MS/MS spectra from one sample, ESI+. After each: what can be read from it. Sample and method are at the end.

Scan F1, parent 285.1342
82.053 (I=7)
83.060 (I=5) = C4H7N2+
84.081 (I=5) = C5H10N+
103.057 (I=2)
110.070 (I=41)
111.073 (I=4)
114.065 (I=3) = C4H8N3O+ (loss of C11H9NO)
120.080 (I=17) = C8H10N+ (loss of C7H7N3O2)
129.029 (I=3)
129.101 (I=4)
158.115 (I=3)
166.061 (I=9) = C7H8N3O2+ (loss of C8H9N)
174.072 (I=3)
194.086 (I=3)
212.119 (I=13)
213.130 (I=3)
224.121 (I=3)
257.141 (I=14) = C14H17N4O+ (loss of CO)
258.142 (I=4)
266.138 (I=4)
268.109 (I=5) = C15H14N3O2+ (loss of NH3)
285.135 (I=100) = C15H17N4O2+ (precursor)
Annotation?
The ion is C15H17N4O2+. Class: Carboxylic acids and derivatives. (p = 1.00). Eluted at 0.7 min.

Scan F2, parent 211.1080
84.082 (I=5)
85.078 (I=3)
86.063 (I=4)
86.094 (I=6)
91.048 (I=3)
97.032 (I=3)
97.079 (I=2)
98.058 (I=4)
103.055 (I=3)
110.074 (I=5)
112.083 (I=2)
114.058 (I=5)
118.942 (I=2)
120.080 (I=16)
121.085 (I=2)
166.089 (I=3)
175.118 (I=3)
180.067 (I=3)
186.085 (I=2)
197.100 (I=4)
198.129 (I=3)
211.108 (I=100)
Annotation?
Tentative composition C10H15N2O3+. Eluted at 0.5 min.

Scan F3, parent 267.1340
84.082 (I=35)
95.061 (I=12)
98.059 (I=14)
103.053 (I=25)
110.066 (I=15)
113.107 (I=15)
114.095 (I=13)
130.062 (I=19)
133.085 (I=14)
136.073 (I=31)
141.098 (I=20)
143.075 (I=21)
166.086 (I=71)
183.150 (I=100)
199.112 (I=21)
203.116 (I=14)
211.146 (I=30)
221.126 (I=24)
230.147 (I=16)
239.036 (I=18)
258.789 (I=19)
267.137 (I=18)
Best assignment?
Tentative composition C13H19N2O4+. This scan alone may not settle the call. Eluted at 0.9 min.

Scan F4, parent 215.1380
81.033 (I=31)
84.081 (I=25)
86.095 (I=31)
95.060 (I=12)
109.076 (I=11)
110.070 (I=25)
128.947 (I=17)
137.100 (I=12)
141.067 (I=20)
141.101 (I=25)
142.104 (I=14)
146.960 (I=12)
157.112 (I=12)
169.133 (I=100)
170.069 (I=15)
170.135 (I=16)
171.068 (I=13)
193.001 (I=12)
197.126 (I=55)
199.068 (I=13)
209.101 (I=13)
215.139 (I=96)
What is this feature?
Tentative composition C10H19N2O3+. Eluted at 0.7 min.

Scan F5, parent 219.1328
86.096 (I=41) = C5H12N+ (loss of C4H7NO4)
107.048 (I=18) = C7H7O+ (loss of C2H12N2O3)
110.071 (I=18)
114.066 (I=10)
115.052 (I=8)
120.082 (I=15)
130.064 (I=24) = C9H8N+ (loss of H11NO4)
132.045 (I=26)
132.102 (I=100) = C6H14NO2+ (loss of C3H5NO2)
136.075 (I=16) = C8H10NO+ (loss of CH9NO3)
146.058 (I=9)
156.065 (I=8) = C7H10NO3+ (loss of C2H9NO)
156.083 (I=7)
157.076 (I=14)
157.131 (I=8)
158.060 (I=36)
171.078 (I=8)
173.128 (I=67) = C8H17N2O2+ (loss of CH2O2)
175.089 (I=28)
193.096 (I=8)
201.124 (I=23) = C9H17N2O3+ (loss of H2O)
219.134 (I=48) = C9H19N2O4+ (precursor)
What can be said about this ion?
[M+H]+ of C9H18N2O4; a weak lead is Serylleucine, CC(C)CC(NC(=O)C(N)CO)C(=O)O or something close to it. Class: Carboxylic acids and derivatives. (p = 0.56). Eluted at 0.5 min.
Candidates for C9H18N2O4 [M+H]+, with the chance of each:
  0.56 Serylleucine, CC(C)CC(NC(=O)C(N)CO)C(=O)O
  0.07 Ser-Ile, CCC(C)C(NC(=O)C(N)CO)C(=O)O
  0.37 something else

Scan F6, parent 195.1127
84.081 (I=1) = C5H10N+ (loss of C5H5NO2)
86.058 (I=1)
86.096 (I=1) = C5H12N+ (loss of C5H3NO2)
98.059 (I=12) = C5H8NO+ (loss of C5H7NO)
99.064 (I=1)
108.046 (I=1)
110.071 (I=1)
112.084 (I=1)
115.067 (I=1)
120.088 (I=1)
124.109 (I=1)
126.075 (I=1)
129.101 (I=2) = C6H13N2O+ (loss of C4H2O)
147.109 (I=1)
150.069 (I=1)
163.121 (I=1)
172.067 (I=1)
177.063 (I=1)
181.049 (I=1)
193.071 (I=1)
195.113 (I=100) = C10H15N2O2+ (precursor)
Identity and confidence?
Tentative composition C10H15N2O2+. (p = 0.82). Eluted at 0.9 min.

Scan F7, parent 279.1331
84.041 (I=5)
84.080 (I=21) = C5H10N+ (loss of C9H9NO4)
86.095 (I=5) = C5H12N+ (loss of C9H7NO4)
91.053 (I=10) = C7H7+ (loss of C7H12N2O4)
116.070 (I=85) = C5H10NO2+ (loss of C9H9NO2)
117.074 (I=6)
119.046 (I=12) = C3H7N2O3+ (loss of C11H12O)
127.096 (I=5)
129.102 (I=7) = C6H13N2O+ (loss of C8H6O3)
136.077 (I=100)
137.077 (I=5)
149.024 (I=8) = C8H5O3+ (loss of C6H14N2O)
159.094 (I=5)
163.018 (I=5)
164.055 (I=6)
175.117 (I=5)
186.101 (I=5)
190.067 (I=8)
235.085 (I=13) = C12H13NO4+•
235.122 (I=5)
266.164 (I=6)
279.132 (I=30) = C14H19N2O4+ (precursor)
Identity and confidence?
The ion is C14H19N2O4+. (p = 0.96). Eluted at 0.7 min.

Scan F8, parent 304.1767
84.080 (I=3) = C5H10N+
86.096 (I=6) = C5H12N+
91.055 (I=6)
98.061 (I=12)
110.072 (I=3) = C5H8N3+ (loss of C10H14N2O2)
112.088 (I=2)
115.086 (I=3) = C5H11N2O+ (loss of C10H11N3O)
120.081 (I=16) = C8H10N+ (loss of C7H12N4O2)
136.064 (I=2)
144.078 (I=3)
172.083 (I=3) = C5H10N5O2+ (loss of C10H12)
172.114 (I=7)
175.086 (I=5) = C10H11N2O+ (loss of C5H11N3O)
185.163 (I=2)
200.108 (I=7) = C13H14NO+ (loss of C2H8N4O)
201.116 (I=2)
217.134 (I=20) = C13H17N2O+ (loss of C2H5N3O)
218.138 (I=4)
245.130 (I=42) = C14H17N2O2+ (loss of CH5N3)
246.130 (I=8)
287.148 (I=3) = C15H19N4O2+ (loss of NH3)
304.176 (I=100) = C15H22N5O2+ (precursor)
Which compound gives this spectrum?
[M+H]+ of C15H21N5O2; probably N=C(N)NCCCC1NC(=O)C(Cc2ccccc2)NC1=O or a near isomer. Class: Carboxylic acids and derivatives. (p = 0.76). Eluted at 0.8 min.
Candidates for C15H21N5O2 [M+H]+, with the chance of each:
  0.76 N=C(N)NCCCC1NC(=O)C(Cc2ccccc2)NC1=O
  0.24 something else

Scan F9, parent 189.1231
86.074 (I=5)
86.096 (I=82) = C5H12N+ (loss of C3H5NO3)
87.096 (I=4)
111.096 (I=5)
112.086 (I=6)
120.079 (I=26)
132.102 (I=100) = C6H14NO2+ (loss of C2H3NO)
143.118 (I=55) = C7H15N2O+ (loss of CH2O2)
171.110 (I=8)
189.124 (I=33) = C8H17N2O3+ (precursor)
What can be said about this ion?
Likely formula C8H16N2O3 ([M+H]+, ion C8H17N2O3+). Class: Carboxylic acids and derivatives. This scan alone may not settle the call. (p = 0.93). Eluted at 0.6 min.
Candidates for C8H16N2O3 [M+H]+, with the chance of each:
  0.15 Gly-Ile, CCC(C)C(NC(=O)CN)C(=O)O
  0.85 something else

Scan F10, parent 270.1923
84.080 (I=2) = C5H10N+ (loss of C7H14N4O2)
86.095 (I=3)
98.059 (I=6) = C5H8NO+ (loss of C7H16N4O)
110.070 (I=2)
112.084 (I=1)
113.107 (I=2) = C6H13N2+ (loss of C6H11N3O2)
124.073 (I=1)
129.102 (I=2) = C6H13N2O+ (loss of C6H11N3O)
138.126 (I=4) = C9H16N+ (loss of C3H8N4O2)
141.102 (I=3) = C7H13N2O+ (loss of C5H11N3O)
166.130 (I=2)
183.148 (I=18) = C10H19N2O+ (loss of C2H5N3O)
211.145 (I=32) = C11H19N2O2+ (loss of CH5N3)
212.146 (I=4)
253.168 (I=6)
254.170 (I=1)
270.192 (I=100) = C12H24N5O2+ (precursor)
Which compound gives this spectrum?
[M+H]+ of C12H23N5O2; a weak lead is cyclo(L-Leu-Arg), CC(C)CC1NC(=O)C(CCCNC(=N)N)NC1=O or something close to it. Class: Carboxylic acids and derivatives. (p = 0.58). Eluted at 0.7 min.
Candidates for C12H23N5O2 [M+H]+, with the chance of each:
  0.58 cyclo(L-Leu-Arg), CC(C)CC1NC(=O)C(CCCNC(=N)N)NC1=O
  0.05 CCC(C)C1NC(=O)C(CCCNC(=N)N)NC1=O (in silico)
  0.37 something else

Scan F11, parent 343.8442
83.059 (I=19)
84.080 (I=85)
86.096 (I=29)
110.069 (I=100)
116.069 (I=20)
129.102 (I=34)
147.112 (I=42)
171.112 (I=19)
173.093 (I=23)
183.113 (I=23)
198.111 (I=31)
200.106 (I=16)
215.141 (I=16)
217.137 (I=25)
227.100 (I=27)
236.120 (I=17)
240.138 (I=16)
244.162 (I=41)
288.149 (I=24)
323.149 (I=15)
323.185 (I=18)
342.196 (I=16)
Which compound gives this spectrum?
Fragments with one fitting formula: 86.096 C5H12N+, 84.080 C5H10N+. Often a marker: 86.096 (leucine or isoleucine immonium), 84.080 (lysine or pipecolate immonium); isomers are possible. Eluted at 0.7 min.

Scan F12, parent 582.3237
84.080 (I=6) = C5H10N+
100.077 (I=3)
101.105 (I=7)
129.064 (I=5)
129.101 (I=34) = C6H13N2O+
136.076 (I=3) = C8H10NO+
156.080 (I=4) = C11H10N+
162.089 (I=3)
162.130 (I=3)
163.095 (I=4)
169.124 (I=4)
215.139 (I=14) = C10H19N2O3+
217.137 (I=4)
222.116 (I=4) = C15H14N2+•
240.135 (I=13) = C11H18N3O3+
325.223 (I=4)
343.228 (I=6)
351.165 (I=7) = C16H23N4O5+
368.189 (I=5)
406.045 (I=3)
497.581 (I=3)
582.325 (I=100) = C26H44N7O8+ (precursor)
What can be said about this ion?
Likely formula C26H43N7O8 ([M+H]+, ion C26H44N7O8+). This scan alone may not settle the call. (p = 0.83). Eluted at 0.8 min.
Candidates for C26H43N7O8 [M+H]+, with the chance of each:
  0.17 CC(C)C(NC(=O)C1CCCN1C(=O)C(CCCCN)NC(=O)C(CCC(N)=O)NC(=O)C1CCC(=O)N1)C(=O)O (in silico)
  0.83 something else

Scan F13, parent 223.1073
86.092 (I=5)
120.081 (I=100) = C8H10N+ (loss of C3H5NO3)
149.062 (I=4)
166.086 (I=79) = C9H12NO2+ (loss of C2H3NO)
167.090 (I=9)
177.102 (I=18) = C10H13N2O+ (loss of CH2O2)
178.107 (I=6)
197.133 (I=5)
205.098 (I=5) = C11H13N2O2+ (loss of H2O)
223.108 (I=17) = C11H15N2O3+ (precursor)
Identity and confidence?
[M+H]+ of C11H14N2O3; probably Glycyl-phenylalanine, NCC(=O)NC(Cc1ccccc1)C(=O)O or a near isomer. Class: Carboxylic acids and derivatives. (p = 0.89). Eluted at 0.8 min.
Candidates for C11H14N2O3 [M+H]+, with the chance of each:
  0.89 Glycyl-phenylalanine, NCC(=O)NC(Cc1ccccc1)C(=O)O
  0.11 something else

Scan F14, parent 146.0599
91.054 (I=11) = C7H7+ (loss of C2HNO)
113.057 (I=4)
117.057 (I=6)
118.065 (I=78) = C8H8N+ (loss of CO)
119.069 (I=5)
140.083 (I=7)
144.077 (I=5)
146.060 (I=100) = C9H8NO+ (precursor)
Which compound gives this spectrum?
The ion is C9H8NO+. This scan alone may not settle the call. (p = 0.98). Eluted at 0.9 min.

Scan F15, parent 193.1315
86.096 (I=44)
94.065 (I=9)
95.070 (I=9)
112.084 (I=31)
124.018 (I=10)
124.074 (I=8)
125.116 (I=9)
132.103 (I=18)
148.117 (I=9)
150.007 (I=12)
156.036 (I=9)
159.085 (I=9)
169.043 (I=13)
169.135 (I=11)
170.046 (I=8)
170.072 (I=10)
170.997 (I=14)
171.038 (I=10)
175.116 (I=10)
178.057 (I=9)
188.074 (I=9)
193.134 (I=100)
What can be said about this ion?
Fragments with one fitting formula: 132.103 C6H14NO2+, 94.065 C6H8N+, 86.096 C5H12N+. Often a marker: 86.096 (leucine or isoleucine immonium); isomers are possible. Eluted at 0.7 min.

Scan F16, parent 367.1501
84.079 (I=12)
86.095 (I=11)
110.070 (I=11)
120.082 (I=8)
130.065 (I=32) = C9H8N+
130.087 (I=7)
132.084 (I=8)
136.070 (I=8)
138.061 (I=10)
144.082 (I=32)
146.061 (I=61)
156.079 (I=25) = C11H10N+
182.060 (I=8) = C12H8NO+ (loss of C5H15NO6)
188.072 (I=25)
202.090 (I=10)
229.098 (I=33) = C13H13N2O2+ (loss of C4H10O5)
258.110 (I=9) = C15H16NO3+ (loss of C2H7NO4)
276.123 (I=29) = C15H18NO4+ (loss of C2H5NO3)
331.131 (I=14) = C17H19N2O5+ (loss of 2 H2O)
332.116 (I=28)
349.139 (I=100) = C17H21N2O6+ (loss of H2O)
350.138 (I=22)
Annotation?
[M+H]+ of C17H22N2O7; probably 1-beta-D-Glucopyranosyl-L-tryptophan, NC(Cc1cn(C2OC(CO)C(O)C(O)C2O)c2ccccc12)C(=O)O or a near isomer. (p = 0.72). Eluted at 0.8 min.
Candidates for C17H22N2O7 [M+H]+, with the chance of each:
  0.18 1-beta-D-Glucopyranosyl-L-tryptophan, NC(Cc1cn(C2OC(CO)C(O)C(O)C2O)c2ccccc12)C(=O)O
  0.11 Tryptophan 2-C-mannoside, NC(Cc1c(C2OC(CO)C(O)C(O)C2O)[nH]c2ccccc12)C(=O)O
  0.71 something else

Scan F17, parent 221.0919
84.047 (I=8)
84.082 (I=19)
86.096 (I=36)
107.050 (I=34) = C7H7O+ (loss of C4H6N2O2)
110.070 (I=17)
120.080 (I=44) = C8H10N+ (loss of C3H3NO3)
129.098 (I=11)
130.067 (I=22)
132.043 (I=41) = C8H6NO+ (loss of C3H7NO2)
133.047 (I=9)
136.099 (I=10) = C8H12N2+•
143.118 (I=6)
147.090 (I=9) = C9H11N2+ (loss of C2H2O3)
156.079 (I=8)
158.062 (I=36)
162.056 (I=7) = C9H8NO2+ (loss of C2H5NO)
175.086 (I=93) = C10H11N2O+ (loss of CH2O2)
176.091 (I=24)
193.103 (I=8)
204.062 (I=10)
215.137 (I=7)
221.091 (I=100) = C11H13N2O3+ (precursor)
Which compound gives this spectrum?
Likely formula C11H12N2O3 ([M+H]+, ion C11H13N2O3+). This scan alone may not settle the call. (p = 0.92). Eluted at 0.5 min.
Candidates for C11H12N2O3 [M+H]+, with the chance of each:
  0.47 Oxindolylalanine, NC(CC1C(=O)Nc2ccccc21)C(=O)O
  0.04 2-(3-amino-2-oxo-3,4-dihydro-1H-quinolin-4-yl)acetic acid, NC1C(=O)Nc2ccccc2C1CC(=O)O
  0.49 something else

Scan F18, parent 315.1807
84.081 (I=17) = C5H10N+
86.096 (I=23) = C5H12N+
96.065 (I=8)
110.071 (I=18) = C5H8N3+
119.046 (I=9) = C6H5N3+•
127.087 (I=9) = C6H11N2O+ (loss of C11H12N2O)
129.105 (I=7)
130.065 (I=71) = C9H8N+ (loss of C8H15N3O2)
131.066 (I=14)
136.075 (I=53) = C8H10NO+ (loss of C9H13N3O)
137.070 (I=10) = C7H9N2O+ (loss of C10H14N2O)
151.095 (I=7)
152.058 (I=18) = C7H8N2O2+•
159.084 (I=7)
169.097 (I=8) = C8H13N2O2+ (loss of C9H10N2)
170.059 (I=11) = C11H8NO+ (loss of C6H15N3O)
186.131 (I=10)
247.006 (I=7)
248.166 (I=7)
298.155 (I=48) = C17H20N3O2+ (loss of NH3)
299.157 (I=12)
315.180 (I=100) = C17H23N4O2+ (precursor)
Which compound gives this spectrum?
Likely formula C17H22N4O2 ([M+H]+, ion C17H23N4O2+). This scan alone may not settle the call. (p = 0.76). Eluted at 0.7 min.

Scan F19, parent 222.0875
76.037 (I=7)
82.064 (I=7) = C5H8N+ (loss of C5H4N2O3)
91.054 (I=12) = C7H7+ (loss of C3H5N3O3)
103.054 (I=12) = C8H7+ (loss of C2H5N3O3)
110.071 (I=16) = C5H8N3+ (loss of C5H4O3)
111.006 (I=9)
120.081 (I=81) = C8H10N+ (loss of C2H2N2O3)
134.060 (I=34) = C8H8NO+ (loss of C2H4N2O2)
135.078 (I=8)
142.097 (I=7)
149.026 (I=7)
155.108 (I=9)
156.078 (I=13)
159.977 (I=7)
166.085 (I=100) = C9H12NO2+ (loss of CN2O)
167.088 (I=17)
167.154 (I=7)
177.101 (I=40)
178.129 (I=9)
204.077 (I=22) = C10H10N3O2+ (loss of H2O)
205.103 (I=11)
222.087 (I=87) = C10H12N3O3+ (precursor)
What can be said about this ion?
Tentative composition C10H12N3O3+. This spectrum alone may not be enough to confirm it. (p = 0.54). Eluted at 0.7 min.

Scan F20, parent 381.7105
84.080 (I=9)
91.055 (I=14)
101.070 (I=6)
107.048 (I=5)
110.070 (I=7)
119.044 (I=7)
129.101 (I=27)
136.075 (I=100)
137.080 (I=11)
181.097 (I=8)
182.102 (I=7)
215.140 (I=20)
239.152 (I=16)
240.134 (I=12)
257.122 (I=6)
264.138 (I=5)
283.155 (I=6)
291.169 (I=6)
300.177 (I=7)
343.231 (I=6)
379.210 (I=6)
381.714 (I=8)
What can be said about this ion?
Fragments with one fitting formula: 101.070 C4H9N2O+, 91.055 C7H7+, 84.080 C5H10N+. Eluted at 0.6 min.

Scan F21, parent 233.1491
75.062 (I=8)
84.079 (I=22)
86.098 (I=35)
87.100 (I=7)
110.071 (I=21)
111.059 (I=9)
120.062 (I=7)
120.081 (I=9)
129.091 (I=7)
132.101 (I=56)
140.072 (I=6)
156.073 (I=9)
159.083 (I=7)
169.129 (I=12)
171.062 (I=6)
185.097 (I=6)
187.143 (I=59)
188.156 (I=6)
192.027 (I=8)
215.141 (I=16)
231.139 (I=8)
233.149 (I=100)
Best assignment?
The ion is C10H21N2O4+. This scan alone may not settle the call. Eluted at 0.6 min.

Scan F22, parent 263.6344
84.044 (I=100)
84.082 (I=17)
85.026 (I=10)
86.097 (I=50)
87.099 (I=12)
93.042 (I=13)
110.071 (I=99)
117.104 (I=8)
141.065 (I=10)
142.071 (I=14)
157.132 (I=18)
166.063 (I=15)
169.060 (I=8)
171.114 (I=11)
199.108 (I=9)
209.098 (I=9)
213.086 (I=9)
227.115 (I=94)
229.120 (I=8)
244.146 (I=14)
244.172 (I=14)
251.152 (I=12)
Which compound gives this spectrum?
No confident match or formula. Eluted at 0.6 min.

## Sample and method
Species named by the depositors: Homo sapiens
MS platform: maXis
Run details: material: culture supernatant; setting: anaerobic; extract: SPE, 100% methanol elution; medium: reinforced clostridial medium; method: C18 reverse phase, positive ESI, maXis Impact HD
Data set: HMP cultures full set
